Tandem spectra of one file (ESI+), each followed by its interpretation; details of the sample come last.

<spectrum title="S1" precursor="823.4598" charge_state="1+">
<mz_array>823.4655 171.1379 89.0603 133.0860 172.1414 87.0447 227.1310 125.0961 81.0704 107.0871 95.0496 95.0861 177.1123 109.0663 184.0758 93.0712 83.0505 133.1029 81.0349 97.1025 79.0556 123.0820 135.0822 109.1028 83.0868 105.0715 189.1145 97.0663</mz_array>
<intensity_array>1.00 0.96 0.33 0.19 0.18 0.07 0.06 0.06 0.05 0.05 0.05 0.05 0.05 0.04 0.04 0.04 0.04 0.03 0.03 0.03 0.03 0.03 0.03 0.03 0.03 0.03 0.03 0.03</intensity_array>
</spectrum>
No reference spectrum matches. No formula scored well. Small ions: 133.0860 C6H13O3+, 95.0861 C7H11+, 95.0496 C6H7O+, 89.0603 C4H9O2+, 87.0447 C4H7O2+, 81.0704 C6H9+. Observed at 277 s.

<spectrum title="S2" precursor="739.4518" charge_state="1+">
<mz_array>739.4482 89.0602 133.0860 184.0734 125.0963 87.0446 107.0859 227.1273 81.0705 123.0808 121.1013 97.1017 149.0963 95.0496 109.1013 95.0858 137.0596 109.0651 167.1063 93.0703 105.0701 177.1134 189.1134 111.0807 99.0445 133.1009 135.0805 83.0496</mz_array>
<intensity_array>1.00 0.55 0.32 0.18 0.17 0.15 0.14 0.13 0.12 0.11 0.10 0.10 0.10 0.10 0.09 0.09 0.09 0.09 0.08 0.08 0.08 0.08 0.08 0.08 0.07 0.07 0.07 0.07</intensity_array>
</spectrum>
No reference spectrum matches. Ranked ion formulas (unconfirmed): C40H68O10P+ (score 0.11, explains 100%). Small ions: 149.0963 C10H13O+, 135.0805 C9H11O+, 133.1009 C10H13+, 133.0860 C6H13O3+, 125.0963 C8H13O+, 123.0808 C8H11O+, 121.1013 C9H13+, 111.0807 C7H11O+, 109.1013 C8H13+, 109.0651 C7H9O+, 107.0859 C8H11+, 105.0701 C8H9+, 99.0445 C5H7O2+, 97.1017 C7H13+, 95.0858 C7H11+, 95.0496 C6H7O+, 93.0703 C7H9+, 89.0602 C4H9O2+, 87.0446 C4H7O2+, 83.0496 C5H7O+, 81.0705 C6H9+. Observed at 280 s.

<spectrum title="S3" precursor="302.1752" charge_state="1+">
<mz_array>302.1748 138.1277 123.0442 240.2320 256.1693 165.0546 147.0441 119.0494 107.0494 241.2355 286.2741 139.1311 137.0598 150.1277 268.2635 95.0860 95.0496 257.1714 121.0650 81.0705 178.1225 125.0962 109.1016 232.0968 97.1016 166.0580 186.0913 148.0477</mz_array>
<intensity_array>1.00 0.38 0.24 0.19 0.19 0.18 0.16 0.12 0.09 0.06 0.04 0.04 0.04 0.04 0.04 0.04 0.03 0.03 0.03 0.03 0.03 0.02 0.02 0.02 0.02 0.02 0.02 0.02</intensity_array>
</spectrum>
C18H24NO3+; most likely C18H23NO3 as [M+H]+. No structure assigned. Confidence 0.77. Observed at 283 s.
Peak assignments: 302.1748: C18H24NO3+ (precursor); 256.1693: C17H22NO+; 232.0968: C13H14NO3+; 186.0913: C12H12NO+; 178.1225: C11H16NO+; 165.0546: C9H9O3+; 150.1277: C10H16N+; 147.0441: C9H7O2+; 138.1277: C9H16N+; 137.0598: C8H9O2+; 125.0962: C8H13O+; 123.0442: C7H7O2+; 121.0650: C8H9O+; 119.0494: C8H7O+; 109.1016: C8H13+; 107.0494: C7H7O+; 97.1016: C7H13+; 95.0860: C7H11+; 95.0496: C6H7O+; 81.0705: C6H9+

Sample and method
Listed for the study as a whole: Homo sapiens, environmental samples
Acquired on: Orbitrap (Q-Exactive)
Preparation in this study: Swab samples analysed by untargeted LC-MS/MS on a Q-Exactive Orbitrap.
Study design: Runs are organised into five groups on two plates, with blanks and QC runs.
Sample: material: swab
Accession: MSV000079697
